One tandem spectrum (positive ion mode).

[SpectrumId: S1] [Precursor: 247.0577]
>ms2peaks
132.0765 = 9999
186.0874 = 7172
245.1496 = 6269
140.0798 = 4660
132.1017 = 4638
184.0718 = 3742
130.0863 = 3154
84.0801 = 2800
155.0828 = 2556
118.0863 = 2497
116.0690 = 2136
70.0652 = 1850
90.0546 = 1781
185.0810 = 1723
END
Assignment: Low-mass fragments fit 118.0863 C5H12NO2+, 116.0690 C5H10NO2+, 90.0546 C3H8NO2+, 84.0801 C5H10N+, 70.0652 C4H8N+. Often a marker: 84.0801 (lysine or pipecolate immonium), 70.0652 (proline immonium); isomers are possible. No formula scored well. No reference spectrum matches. RT = 0.3 min

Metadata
Species: Homo sapiens
Mass spectrometer: impact
This injection: clinical group: type 1 diabetes; method: C18 reverse phase, positive ESI, Bruker Maxis Impact; extract: methanol-water (1:1); material: feces
Title: SEED Grants - - Fecal
